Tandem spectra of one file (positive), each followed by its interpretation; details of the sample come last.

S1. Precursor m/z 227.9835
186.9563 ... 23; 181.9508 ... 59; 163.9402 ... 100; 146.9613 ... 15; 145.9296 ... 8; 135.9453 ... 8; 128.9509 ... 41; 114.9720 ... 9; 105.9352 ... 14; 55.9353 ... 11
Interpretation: Reads as inorganic or metal-containing ion. Estimated probability 0.80. tR 71.5 min.

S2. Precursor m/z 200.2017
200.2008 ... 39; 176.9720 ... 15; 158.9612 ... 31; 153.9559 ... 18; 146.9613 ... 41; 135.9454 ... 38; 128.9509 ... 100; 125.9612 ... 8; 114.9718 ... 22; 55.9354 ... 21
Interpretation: Tentative composition C12H26NO+. Some main peaks are unassigned, so the spectrum may be mixed. tR 71.5 min.

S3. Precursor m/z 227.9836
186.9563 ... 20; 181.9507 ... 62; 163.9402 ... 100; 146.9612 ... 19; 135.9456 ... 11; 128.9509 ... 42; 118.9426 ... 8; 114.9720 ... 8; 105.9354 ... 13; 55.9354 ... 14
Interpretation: Reads as inorganic or metal-containing ion. Estimated probability 0.80. tR 71.5 min.

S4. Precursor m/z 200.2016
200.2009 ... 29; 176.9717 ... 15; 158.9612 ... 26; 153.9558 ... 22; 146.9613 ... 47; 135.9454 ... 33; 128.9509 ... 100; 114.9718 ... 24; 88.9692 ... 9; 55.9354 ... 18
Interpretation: Tentative composition C12H26NO+. Some main peaks are unassigned, so the spectrum may be mixed. tR 71.5 min.

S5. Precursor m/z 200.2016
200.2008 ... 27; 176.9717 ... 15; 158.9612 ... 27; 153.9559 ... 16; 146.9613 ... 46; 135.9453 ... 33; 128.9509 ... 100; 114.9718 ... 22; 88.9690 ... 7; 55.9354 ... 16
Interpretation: Tentative composition C12H26NO+. Some main peaks are unassigned, so the spectrum may be mixed. tR 71.5 min.

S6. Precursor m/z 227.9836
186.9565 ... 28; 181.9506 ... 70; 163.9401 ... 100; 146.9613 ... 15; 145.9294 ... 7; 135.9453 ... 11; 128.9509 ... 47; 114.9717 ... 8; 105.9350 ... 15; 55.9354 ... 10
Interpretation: Reads as inorganic or metal-containing ion. Estimated probability 0.80. tR 71.6 min.

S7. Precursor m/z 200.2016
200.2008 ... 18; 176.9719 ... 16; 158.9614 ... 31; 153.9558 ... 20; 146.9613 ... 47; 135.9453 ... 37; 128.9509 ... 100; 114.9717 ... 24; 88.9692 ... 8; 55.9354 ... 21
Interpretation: Tentative composition C12H26NO+. Some main peaks are unassigned, so the spectrum may be mixed. tR 71.6 min.

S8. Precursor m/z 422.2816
422.2816 ... 100 <C26H36N3O2+ precursor>; 407.2558 ... 16 <C25H33N3O2+•>; 390.2530 ... 20 <C25H32N3O+ (loss of CH4O)>; 306.9394 ... 7; 161.0715 ... 11 <C9H9N2O+>; 83.1172 ... 5
Interpretation: Tentative composition C26H36N3O2+. Estimated probability 0.59. tR 72.1 min.
Chance of each structure for C26H35N3O2 [M+H]+: COC(C)(C)c1ccc(N2CCC(Cc3ccccc3N3CCN(C)CC3)C2=O)cc1 (13%); none of these (87%)

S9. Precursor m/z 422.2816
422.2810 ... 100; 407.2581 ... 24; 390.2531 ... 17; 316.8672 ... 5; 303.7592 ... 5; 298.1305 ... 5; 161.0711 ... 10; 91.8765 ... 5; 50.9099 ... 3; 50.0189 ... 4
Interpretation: Tentative formulas, best first: C26H36N3O2+, score 0.21. tR 72.1 min.

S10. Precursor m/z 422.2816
422.2814 ... 100 <C26H36N3O2+ precursor>; 407.2559 ... 17 <C25H33N3O2+•>; 390.2536 ... 13 <C25H32N3O+ (loss of CH4O)>; 161.0707 ... 5 <C9H9N2O+>; 91.8833 ... 7; 65.9556 ... 4
Interpretation: Ion formula C26H36N3O2+; adduct and structure open. A better scan would help confirm this. Estimated probability 0.94. tR 72.2 min.

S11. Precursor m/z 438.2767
438.2762 ... 100 <C26H36N3O3+ precursor>; 423.2529 ... 16 <C25H33N3O3+•>; 421.2707 ... 14; 406.2487 ... 56 <C25H32N3O2+ (loss of CH4O)>; 203.8146 ... 6; 191.0815 ... 48 <C10H11N2O2+>; 168.1271 ... 6; 62.0110 ... 6
Interpretation: Tentative composition C26H36N3O3+. Estimated probability 0.51. tR 72.3 min.
Chance of each structure for C26H35N3O3 [M+H]+: COC(=O)c1ccc2[nH]c(CC3CC(C(C)C)C(CNC(=O)C4CCC4)C=C3C)nc2c1 (9%); COC(=O)CCCCCCCCCCc1ccc(C=C2N=C(c3ccc[nH]3)C=C2OC)[nH]1 (in silico) (7%); none of these (84%)

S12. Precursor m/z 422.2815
422.2810 ... 100 <C26H36N3O2+ precursor>; 407.2570 ... 14 <C25H33N3O2+•>; 390.2524 ... 16; 161.0710 ... 15 <C9H9N2O+>; 91.8766 ... 5
Interpretation: Ion formula C26H36N3O2+; adduct and structure open. Estimated probability 0.96. tR 72.3 min.
Chance of each structure for C26H35N3O2 [M+H]+: COc1cc(-c2ccc[nH]2)[nH]c1C=C1C=CC(CCCCCCCCCCC(C)=O)=N1 (in silico) (11%); none of these (89%)

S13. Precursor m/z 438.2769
438.2754 ... 100 <C26H36N3O3+ precursor>; 423.2502 ... 20 <C25H33N3O3+•>; 406.2492 ... 41 <C25H32N3O2+ (loss of CH4O)>; 364.2011 ... 9 <C22H26N3O2+ (loss of C4H10O)>; 266.9863 ... 7; 191.0815 ... 47 <C10H11N2O2+>; 162.0781 ... 8
Interpretation: Tentative composition C26H36N3O3+. Estimated probability 0.51. tR 72.4 min.
Chance of each structure for C26H35N3O3 [M+H]+: COC(=O)c1ccc2[nH]c(CC3CC(C(C)C)C(CNC(=O)C4CCC4)C=C3C)nc2c1 (9%); COC(=O)CCCCCCCCCCc1ccc(C=C2N=C(c3ccc[nH]3)C=C2OC)[nH]1 (in silico) (7%); none of these (84%)

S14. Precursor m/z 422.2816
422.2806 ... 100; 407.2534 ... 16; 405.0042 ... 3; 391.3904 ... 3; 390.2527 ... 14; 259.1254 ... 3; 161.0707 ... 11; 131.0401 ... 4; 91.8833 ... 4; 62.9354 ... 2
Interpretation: Ion formula C26H36N3O2+; adduct and structure open. A better scan would help confirm this. tR 72.4 min.

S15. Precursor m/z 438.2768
438.2751 ... 100 <C26H36N3O3+ precursor>; 423.2535 ... 22 <C25H33N3O3+•>; 420.2644 ... 9 <C26H34N3O2+ (loss of H2O)>; 410.2789 ... 8 <C25H36N3O2+ (loss of CO)>; 408.2250 ... 11; 406.2508 ... 60 <C25H32N3O2+ (loss of CH4O)>; 350.1861 ... 10 <C21H24N3O2+ (loss of C5H12O)>; 323.1609 ... 7; 205.0975 ... 8 <C11H13N2O2+>; 191.0817 ... 59 <C10H11N2O2+>
Interpretation: Tentative composition C26H36N3O3+. Estimated probability 0.51. tR 72.4 min.
Chance of each structure for C26H35N3O3 [M+H]+: COC(=O)c1ccc2[nH]c(CC3CC(C(C)C)C(CNC(=O)C4CCC4)C=C3C)nc2c1 (9%); COC(=O)CCCCCCCCCCc1ccc(C=C2N=C(c3ccc[nH]3)C=C2OC)[nH]1 (in silico) (7%); none of these (84%)

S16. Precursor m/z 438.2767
438.2751 ... 100 <C26H36N3O3+ precursor>; 423.2503 ... 19 <C25H33N3O3+•>; 406.2497 ... 55 <C25H32N3O2+ (loss of CH4O)>; 379.2388 ... 8 <C24H31N2O2+ (loss of C2H5NO)>; 291.8878 ... 7; 205.0974 ... 10 <C11H13N2O2+>; 191.0814 ... 47 <C10H11N2O2+>; 162.0781 ... 11; 104.1427 ... 7; 101.8975 ... 7
Interpretation: Tentative composition C26H36N3O3+. Estimated probability 0.51. tR 72.5 min.
Chance of each structure for C26H35N3O3 [M+H]+: COC(=O)c1ccc2[nH]c(CC3CC(C(C)C)C(CNC(=O)C4CCC4)C=C3C)nc2c1 (9%); COC(=O)CCCCCCCCCCc1ccc(C=C2N=C(c3ccc[nH]3)C=C2OC)[nH]1 (in silico) (7%); none of these (84%)

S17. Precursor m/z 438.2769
438.2765 ... 100 <C26H36N3O3+ precursor>; 423.2517 ... 18 <C25H33N3O3+•>; 406.2487 ... 61 <C25H32N3O2+ (loss of CH4O)>; 350.1865 ... 7 <C21H24N3O2+ (loss of C5H12O)>; 348.2074 ... 7 <C22H26N3O+ (loss of C4H10O2)>; 323.1635 ... 7; 191.0812 ... 45 <C10H11N2O2+>; 88.8733 ... 6; 85.9296 ... 7
Interpretation: Tentative composition C26H36N3O3+. Estimated probability 0.51. tR 72.5 min.
Chance of each structure for C26H35N3O3 [M+H]+: COC(=O)c1ccc2[nH]c(CC3CC(C(C)C)C(CNC(=O)C4CCC4)C=C3C)nc2c1 (9%); COC(=O)CCCCCCCCCCc1ccc(C=C2N=C(c3ccc[nH]3)C=C2OC)[nH]1 (in silico) (7%); none of these (84%)

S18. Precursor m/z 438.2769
438.2750 ... 100 <C26H36N3O3+ precursor>; 423.2514 ... 19 <C25H33N3O3+•>; 421.2674 ... 7; 420.2642 ... 10 <C26H34N3O2+ (loss of H2O)>; 406.2482 ... 60 <C25H32N3O2+ (loss of CH4O)>; 350.1883 ... 9; 205.0969 ... 10 <C11H13N2O2+>; 196.1351 ... 7; 191.0814 ... 53 <C10H11N2O2+>
Interpretation: Tentative composition C26H36N3O3+. Estimated probability 0.51. tR 72.6 min.
Chance of each structure for C26H35N3O3 [M+H]+: COC(=O)c1ccc2[nH]c(CC3CC(C(C)C)C(CNC(=O)C4CCC4)C=C3C)nc2c1 (9%); COC(=O)CCCCCCCCCCc1ccc(C=C2N=C(c3ccc[nH]3)C=C2OC)[nH]1 (in silico) (7%); none of these (84%)

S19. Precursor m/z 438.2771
438.2758 ... 100 <C26H36N3O3+ precursor>; 423.2504 ... 20 <C25H33N3O3+•>; 421.2467 ... 6; 420.2679 ... 6; 406.2491 ... 41 <C25H32N3O2+ (loss of CH4O)>; 221.9483 ... 6; 205.0602 ... 6 <C10H9N2O3+>; 191.0816 ... 47 <C10H11N2O2+>; 177.0660 ... 5 <C9H9N2O2+>; 91.8770 ... 10
Interpretation: Tentative composition C26H36N3O3+. Estimated probability 0.51. tR 72.6 min.
Chance of each structure for C26H35N3O3 [M+H]+: COC(=O)c1ccc2[nH]c(CC3CC(C(C)C)C(CNC(=O)C4CCC4)C=C3C)nc2c1 (9%); COC(=O)CCCCCCCCCCc1ccc(C=C2N=C(c3ccc[nH]3)C=C2OC)[nH]1 (in silico) (7%); none of these (84%)

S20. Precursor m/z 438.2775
438.2769 ... 100 <C26H36N3O3+ precursor>; 423.2532 ... 14 <C25H33N3O3+•>; 421.2676 ... 7; 420.2649 ... 8 <C26H34N3O2+ (loss of H2O)>; 406.2478 ... 57 <C25H32N3O2+ (loss of CH4O)>; 381.7385 ... 6; 205.0984 ... 7 <C11H13N2O2+>; 191.0814 ... 41 <C10H11N2O2+>; 116.9843 ... 6; 93.9913 ... 6
Interpretation: Tentative composition C26H36N3O3+. Estimated probability 0.51. tR 72.6 min.
Chance of each structure for C26H35N3O3 [M+H]+: COC(=O)c1ccc2[nH]c(CC3CC(C(C)C)C(CNC(=O)C4CCC4)C=C3C)nc2c1 (9%); COC(=O)CCCCCCCCCCc1ccc(C=C2N=C(c3ccc[nH]3)C=C2OC)[nH]1 (in silico) (7%); none of these (84%)

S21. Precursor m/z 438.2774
438.2760 ... 100 <C26H36N3O3+ precursor>; 423.2509 ... 21 <C25H33N3O3+•>; 406.2494 ... 65 <C25H32N3O2+ (loss of CH4O)>; 395.2804 ... 7; 374.2219 ... 10 <C24H28N3O+ (loss of C2H8O2)>; 349.3564 ... 6; 261.1921 ... 8; 205.0976 ... 10 <C11H13N2O2+>; 191.0814 ... 57 <C10H11N2O2+>; 91.8773 ... 8
Interpretation: Tentative composition C26H36N3O3+. Estimated probability 0.51. tR 72.7 min.
Chance of each structure for C26H35N3O3 [M+H]+: COC(=O)c1ccc2[nH]c(CC3CC(C(C)C)C(CNC(=O)C4CCC4)C=C3C)nc2c1 (9%); COC(=O)CCCCCCCCCCc1ccc(C=C2N=C(c3ccc[nH]3)C=C2OC)[nH]1 (in silico) (7%); none of these (84%)

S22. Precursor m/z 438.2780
438.2755 ... 100 <C26H36N3O3+ precursor>; 423.2503 ... 20 <C25H33N3O3+•>; 406.2482 ... 51 <C25H32N3O2+ (loss of CH4O)>; 216.8997 ... 7; 205.0970 ... 7 <C11H13N2O2+>; 191.0809 ... 55 <C10H11N2O2+>; 189.0654 ... 5 <C10H9N2O2+>; 162.0790 ... 5; 82.8803 ... 5; 65.8966 ... 5
Interpretation: Tentative composition C26H36N3O3+. Estimated probability 0.51. tR 72.7 min.
Chance of each structure for C26H35N3O3 [M+H]+: COC(=O)c1ccc2[nH]c(CC3CC(C(C)C)C(CNC(=O)C4CCC4)C=C3C)nc2c1 (9%); COC(=O)CCCCCCCCCCc1ccc(C=C2N=C(c3ccc[nH]3)C=C2OC)[nH]1 (in silico) (7%); none of these (84%)

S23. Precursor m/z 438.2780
438.2763 ... 100 <C26H36N3O3+ precursor>; 423.2513 ... 14 <C25H33N3O3+•>; 406.2495 ... 50 <C25H32N3O2+ (loss of CH4O)>; 379.2372 ... 6 <C24H31N2O2+ (loss of C2H5NO)>; 373.0621 ... 6; 350.1846 ... 6; 205.0966 ... 5 <C11H13N2O2+>; 191.0816 ... 40 <C10H11N2O2+>; 189.0635 ... 5
Interpretation: Tentative composition C26H36N3O3+. Estimated probability 0.51. tR 72.7 min.
Chance of each structure for C26H35N3O3 [M+H]+: COC(=O)c1ccc2[nH]c(CC3CC(C(C)C)C(CNC(=O)C4CCC4)C=C3C)nc2c1 (9%); COC(=O)CCCCCCCCCCc1ccc(C=C2N=C(c3ccc[nH]3)C=C2OC)[nH]1 (in silico) (7%); none of these (84%)

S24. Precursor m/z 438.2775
438.2756 ... 100 <C26H36N3O3+ precursor>; 423.2509 ... 30 <C25H33N3O3+•>; 420.2683 ... 7; 406.2491 ... 57 <C25H32N3O2+ (loss of CH4O)>; 368.1512 ... 7; 221.0917 ... 8 <C11H13N2O3+>; 191.0818 ... 53 <C10H11N2O2+>; 162.0782 ... 6 <C9H10N2O+•>; 112.9375 ... 6; 92.9875 ... 6
Interpretation: Tentative composition C26H36N3O3+. Estimated probability 0.51. tR 72.7 min.
Chance of each structure for C26H35N3O3 [M+H]+: COC(=O)c1ccc2[nH]c(CC3CC(C(C)C)C(CNC(=O)C4CCC4)C=C3C)nc2c1 (9%); COC(=O)CCCCCCCCCCc1ccc(C=C2N=C(c3ccc[nH]3)C=C2OC)[nH]1 (in silico) (7%); none of these (84%)

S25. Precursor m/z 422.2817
422.2805 ... 100 <C26H36N3O2+ precursor>; 407.2570 ... 22 <C25H33N3O2+•>; 390.2536 ... 11 <C25H32N3O+ (loss of CH4O)>; 332.9589 ... 2; 184.1959 ... 2; 161.0710 ... 6 <C9H9N2O+>; 91.8833 ... 4
Interpretation: Ion formula C26H36N3O2+; adduct and structure open. A better scan would help confirm this. Estimated probability 0.94. tR 72.8 min.

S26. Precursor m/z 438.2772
438.2754 ... 100 <C26H36N3O3+ precursor>; 423.2514 ... 15 <C25H33N3O3+•>; 406.2483 ... 51 <C25H32N3O2+ (loss of CH4O)>; 350.1869 ... 6 <C21H24N3O2+ (loss of C5H12O)>; 300.9686 ... 6; 283.2839 ... 5; 205.0979 ... 5 <C11H13N2O2+>; 191.0815 ... 45 <C10H11N2O2+>; 92.0285 ... 4; 91.8770 ... 9
Interpretation: Tentative composition C26H36N3O3+. Estimated probability 0.51. tR 72.8 min.
Chance of each structure for C26H35N3O3 [M+H]+: COC(=O)c1ccc2[nH]c(CC3CC(C(C)C)C(CNC(=O)C4CCC4)C=C3C)nc2c1 (9%); COC(=O)CCCCCCCCCCc1ccc(C=C2N=C(c3ccc[nH]3)C=C2OC)[nH]1 (in silico) (7%); none of these (84%)

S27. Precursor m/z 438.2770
438.2758 ... 100 <C26H36N3O3+ precursor>; 423.2509 ... 17 <C25H33N3O3+•>; 421.2526 ... 8; 406.2493 ... 45 <C25H32N3O2+ (loss of CH4O)>; 379.2340 ... 6; 191.0816 ... 52 <C10H11N2O2+>; 111.9718 ... 5; 103.8501 ... 5; 91.8774 ... 10
Interpretation: Tentative composition C26H36N3O3+. Estimated probability 0.51. tR 72.8 min.
Chance of each structure for C26H35N3O3 [M+H]+: COC(=O)c1ccc2[nH]c(CC3CC(C(C)C)C(CNC(=O)C4CCC4)C=C3C)nc2c1 (9%); COC(=O)CCCCCCCCCCc1ccc(C=C2N=C(c3ccc[nH]3)C=C2OC)[nH]1 (in silico) (7%); none of these (84%)

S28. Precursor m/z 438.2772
438.2759 ... 100 <C26H36N3O3+ precursor>; 423.2533 ... 15 <C25H33N3O3+•>; 407.2570 ... 6 <C25H33N3O2+•>; 406.2496 ... 46 <C25H32N3O2+ (loss of CH4O)>; 341.3800 ... 5; 331.0802 ... 5; 205.0959 ... 6; 191.0815 ... 54 <C10H11N2O2+>; 177.0663 ... 5 <C9H9N2O2+>
Interpretation: Tentative composition C26H36N3O3+. Estimated probability 0.51. tR 72.9 min.
Chance of each structure for C26H35N3O3 [M+H]+: COC(=O)c1ccc2[nH]c(CC3CC(C(C)C)C(CNC(=O)C4CCC4)C=C3C)nc2c1 (9%); COC(=O)CCCCCCCCCCc1ccc(C=C2N=C(c3ccc[nH]3)C=C2OC)[nH]1 (in silico) (7%); none of these (84%)

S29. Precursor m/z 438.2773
438.2755 ... 100 <C26H36N3O3+ precursor>; 423.2516 ... 26 <C25H33N3O3+•>; 406.2481 ... 65 <C25H32N3O2+ (loss of CH4O)>; 192.9998 ... 6; 191.0814 ... 50 <C10H11N2O2+>; 180.9295 ... 6; 162.0782 ... 7 <C9H10N2O+•>; 154.0514 ... 6; 148.9478 ... 6; 91.8841 ... 12
Interpretation: Tentative composition C26H36N3O3+. Estimated probability 0.51. tR 72.9 min.
Chance of each structure for C26H35N3O3 [M+H]+: COC(=O)c1ccc2[nH]c(CC3CC(C(C)C)C(CNC(=O)C4CCC4)C=C3C)nc2c1 (9%); COC(=O)CCCCCCCCCCc1ccc(C=C2N=C(c3ccc[nH]3)C=C2OC)[nH]1 (in silico) (7%); none of these (84%)

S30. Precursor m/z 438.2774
438.2760 ... 100 <C26H36N3O3+ precursor>; 423.2515 ... 18 <C25H33N3O3+•>; 406.2494 ... 51 <C25H32N3O2+ (loss of CH4O)>; 383.4272 ... 5; 350.0979 ... 5; 221.0939 ... 5; 191.0816 ... 47 <C10H11N2O2+>; 180.9109 ... 5; 83.0145 ... 4; 73.8775 ... 4
Interpretation: Tentative composition C26H36N3O3+. Estimated probability 0.51. tR 72.9 min.
Chance of each structure for C26H35N3O3 [M+H]+: COC(=O)c1ccc2[nH]c(CC3CC(C(C)C)C(CNC(=O)C4CCC4)C=C3C)nc2c1 (9%); COC(=O)CCCCCCCCCCc1ccc(C=C2N=C(c3ccc[nH]3)C=C2OC)[nH]1 (in silico) (7%); none of these (84%)

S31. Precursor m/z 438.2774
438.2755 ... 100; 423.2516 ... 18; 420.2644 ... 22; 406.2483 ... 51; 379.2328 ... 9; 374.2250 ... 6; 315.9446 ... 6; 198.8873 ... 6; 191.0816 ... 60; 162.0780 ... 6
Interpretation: Tentative formulas, best first: C26H36N3O3+, score 0.17. tR 73.0 min.

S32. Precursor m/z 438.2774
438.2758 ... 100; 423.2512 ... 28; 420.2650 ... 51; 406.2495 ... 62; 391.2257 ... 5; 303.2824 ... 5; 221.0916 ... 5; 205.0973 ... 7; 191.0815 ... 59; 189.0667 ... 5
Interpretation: Tentative formulas, best first: C26H36N3O3+, score 0.25. tR 73.0 min.

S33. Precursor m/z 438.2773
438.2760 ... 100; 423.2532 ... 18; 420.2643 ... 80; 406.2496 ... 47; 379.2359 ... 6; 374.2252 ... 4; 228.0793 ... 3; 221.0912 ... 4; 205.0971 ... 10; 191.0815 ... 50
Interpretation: Tentative formulas, best first: C26H36N3O3+, score 0.24. tR 73.0 min.

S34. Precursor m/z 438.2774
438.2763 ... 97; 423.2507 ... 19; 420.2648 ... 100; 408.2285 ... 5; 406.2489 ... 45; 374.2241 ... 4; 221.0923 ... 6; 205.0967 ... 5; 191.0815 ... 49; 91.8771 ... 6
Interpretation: Tentative formulas, best first: C26H36N3O3+, score 0.19. tR 73.1 min.

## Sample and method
Sample origin: Streptomyces coelicolor
Instrument: Diones UltiMate 3000
Study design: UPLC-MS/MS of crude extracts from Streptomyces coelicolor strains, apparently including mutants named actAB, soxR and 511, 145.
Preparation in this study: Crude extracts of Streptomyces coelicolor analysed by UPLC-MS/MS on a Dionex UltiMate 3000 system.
Dataset: Streptomyces data August 2019
Repository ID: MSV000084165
